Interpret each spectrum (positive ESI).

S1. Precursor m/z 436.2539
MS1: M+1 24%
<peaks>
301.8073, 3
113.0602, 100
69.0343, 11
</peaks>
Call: [M+NH4]+ of C20H34O9; best candidate, uncertain: C=C(C)C(=O)OCCOCCOCCOCCOCCOCCOC(=O)C(=C)C. Likely class: Carboxylic acids and derivatives. RT = 718 s CE 40.
Assigned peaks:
- 69.0343 C4H5O+
- 113.0602 C6H9O2+
Chance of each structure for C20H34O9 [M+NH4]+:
- C=C(C)C(=O)OCCOCCOCCOCCOCCOCCOC(=O)C(=C)C (68%)
- not listed (32%)

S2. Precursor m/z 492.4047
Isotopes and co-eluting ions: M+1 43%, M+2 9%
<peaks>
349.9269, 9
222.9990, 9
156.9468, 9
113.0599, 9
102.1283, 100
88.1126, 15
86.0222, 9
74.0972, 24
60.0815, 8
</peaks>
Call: Tentative composition C30H54NO4+. RT = 718 s CE 40.
Assigned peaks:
- 113.0599 C6H9O2+

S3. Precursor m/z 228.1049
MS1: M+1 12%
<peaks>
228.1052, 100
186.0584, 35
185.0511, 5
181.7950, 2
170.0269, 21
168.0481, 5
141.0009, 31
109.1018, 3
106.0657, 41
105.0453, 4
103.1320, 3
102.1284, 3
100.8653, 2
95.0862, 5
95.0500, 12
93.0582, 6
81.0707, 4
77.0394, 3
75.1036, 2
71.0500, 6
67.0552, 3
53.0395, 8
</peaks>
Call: Likely metal adduct ion. RT = 718 s CE 40.

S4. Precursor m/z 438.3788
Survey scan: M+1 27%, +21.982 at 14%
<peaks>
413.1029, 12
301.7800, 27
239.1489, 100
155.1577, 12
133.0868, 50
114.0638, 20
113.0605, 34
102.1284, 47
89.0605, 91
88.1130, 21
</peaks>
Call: Tentative composition C23H52NO6+. Likely class: Organooxygen compounds. RT = 719 s CE 40.
Assigned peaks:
- 113.0605 C6H9O2+

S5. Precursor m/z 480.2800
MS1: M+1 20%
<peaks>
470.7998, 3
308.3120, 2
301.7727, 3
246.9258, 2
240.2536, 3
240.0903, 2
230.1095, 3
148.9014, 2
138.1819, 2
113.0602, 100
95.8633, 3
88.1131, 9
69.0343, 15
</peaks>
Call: [M+NH4]+ of C22H38O10; best candidate, uncertain: C=C(C)C(=O)OCCOCCOCCOCCOCCOCCOCCOC(=O)C(=C)C. Likely class: Carboxylic acids and derivatives. RT = 719 s CE 40.
Assigned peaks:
- 69.0343 C4H5O+
- 113.0602 C6H9O2+
Chance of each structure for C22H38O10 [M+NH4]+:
- C=C(C)C(=O)OCCOCCOCCOCCOCCOCCOCCOC(=O)C(=C)C (54%)
- not listed (46%)

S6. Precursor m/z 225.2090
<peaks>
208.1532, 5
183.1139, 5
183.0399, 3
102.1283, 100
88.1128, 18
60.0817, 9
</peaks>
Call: Fragments with one fitting formula: 102.1283 C6H16N+, 88.1128 C5H14N+, 60.0817 C3H10N+. RT = 719 s CE 40.

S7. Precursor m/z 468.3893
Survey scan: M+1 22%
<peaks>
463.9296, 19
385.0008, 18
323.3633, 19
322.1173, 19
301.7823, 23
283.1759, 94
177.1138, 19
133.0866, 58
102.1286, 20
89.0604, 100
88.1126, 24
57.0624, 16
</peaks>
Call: Tentative composition C24H54NO7+. Likely class: Organooxygen compounds. RT = 719 s CE 40.
Assigned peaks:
- 283.1759 C12H27O7+

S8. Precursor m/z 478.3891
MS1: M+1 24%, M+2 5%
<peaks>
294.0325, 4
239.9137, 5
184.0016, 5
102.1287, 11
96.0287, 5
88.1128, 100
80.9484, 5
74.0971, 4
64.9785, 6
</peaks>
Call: Tentative composition C29H52NO4+. Likely class: Steroids and steroid derivatives. RT = 719 s CE 40.
Assigned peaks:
- 74.0971 C4H12N+
- 88.1128 C5H14N+
- 96.0287 CH6NO4+
- 102.1287 C6H16N+

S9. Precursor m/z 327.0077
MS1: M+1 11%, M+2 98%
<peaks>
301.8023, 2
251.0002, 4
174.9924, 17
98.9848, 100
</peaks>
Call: Tentative composition C9H19Cl3O4P+. RT = 720 s CE 40.

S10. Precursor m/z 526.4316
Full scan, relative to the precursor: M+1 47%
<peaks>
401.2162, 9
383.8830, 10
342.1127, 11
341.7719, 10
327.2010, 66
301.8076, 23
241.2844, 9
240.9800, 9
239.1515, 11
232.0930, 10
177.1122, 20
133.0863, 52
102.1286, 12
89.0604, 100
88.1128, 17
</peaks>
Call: Ion C27H60NO8+, likely [M+NH4]+ of C27H56O8; structure open. Likely class: Organooxygen compounds. A better scan would help confirm this. RT = 720 s CE 40.
Chance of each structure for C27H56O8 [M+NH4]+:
- CCCCCCCCCCCCCOCCOCCOCCOCCOCCOCCOCCO (17%)
- CCCCCCCCCCCC(C)OCCOCCOCCOCCOCCOCCOCCO (in silico) (9%)
- not listed (74%)

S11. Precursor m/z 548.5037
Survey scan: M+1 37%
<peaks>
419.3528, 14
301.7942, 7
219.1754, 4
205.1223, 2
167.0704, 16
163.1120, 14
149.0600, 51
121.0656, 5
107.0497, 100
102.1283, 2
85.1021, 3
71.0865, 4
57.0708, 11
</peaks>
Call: Likely Irganox 1076, CCCCCCCCCCCCCCCCCCOC(=O)CCc1cc(C(C)(C)C)c(O)c(C(C)(C)C)c1 or a close isomer (C35H62O3, [M+NH4]+). Likely class: Fatty Acyls. RT = 720 s CE 40.
Assigned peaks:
- 57.0708 C4H9+
- 107.0497 C7H7O+
- 121.0656 C8H9O+
- 149.0600 C9H9O2+
- 163.1120 C11H15O+
- 167.0704 C9H11O3+
Chance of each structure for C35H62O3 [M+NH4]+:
- Irganox 1076, CCCCCCCCCCCCCCCCCCOC(=O)CCc1cc(C(C)(C)C)c(O)c(C(C)(C)C)c1 (82%)
- not listed (18%)

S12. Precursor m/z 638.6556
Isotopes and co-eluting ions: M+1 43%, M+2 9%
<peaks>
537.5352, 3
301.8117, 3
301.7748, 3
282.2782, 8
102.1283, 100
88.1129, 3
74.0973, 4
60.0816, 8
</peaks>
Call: Candidate ion formulas, none certain: C40H84N3O2+ (65% of fragment height). Assuming C40H84N3O2+: fragment formulas: 102.1283 C6H16N+, 74.0973 C4H12N+, 60.0816 C3H10N+. RT = 721 s CE 40.

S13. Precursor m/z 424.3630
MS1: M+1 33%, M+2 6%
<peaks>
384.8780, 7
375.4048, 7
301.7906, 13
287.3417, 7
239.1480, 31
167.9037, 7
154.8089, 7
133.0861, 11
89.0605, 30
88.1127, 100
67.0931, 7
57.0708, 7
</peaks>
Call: Tentative composition C22H50NO6+. Likely class: Organooxygen compounds. A better scan would help confirm this. RT = 721 s CE 40.
Assigned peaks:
- 57.0708 C4H9+

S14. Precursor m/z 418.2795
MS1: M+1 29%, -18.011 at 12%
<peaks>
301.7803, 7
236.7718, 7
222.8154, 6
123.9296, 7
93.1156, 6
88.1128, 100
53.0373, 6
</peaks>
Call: Fragments with one fitting formula: 88.1128 C5H14N+. Candidate ion formulas, none certain: C21H40NO7+ (40% of fragment height). RT = 721 s CE 40.

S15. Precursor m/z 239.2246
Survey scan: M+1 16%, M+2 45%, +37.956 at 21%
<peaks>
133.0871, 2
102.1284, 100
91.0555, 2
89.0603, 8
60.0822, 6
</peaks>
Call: Fragments with one fitting formula: 102.1284 C6H16N+. RT = 721 s CE 40.

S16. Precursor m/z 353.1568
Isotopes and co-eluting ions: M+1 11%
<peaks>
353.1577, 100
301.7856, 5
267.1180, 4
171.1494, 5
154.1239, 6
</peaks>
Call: The ion is C16H26NaO7+. This ion alone may not settle the call. RT = 721 s CE 40.

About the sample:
MS platform: Thermo Q Exactive HF hybrid Orbitrap
Study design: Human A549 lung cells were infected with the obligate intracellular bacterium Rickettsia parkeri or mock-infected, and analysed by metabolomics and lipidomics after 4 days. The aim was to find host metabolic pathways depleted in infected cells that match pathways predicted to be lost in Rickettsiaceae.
Run type: blank
Project: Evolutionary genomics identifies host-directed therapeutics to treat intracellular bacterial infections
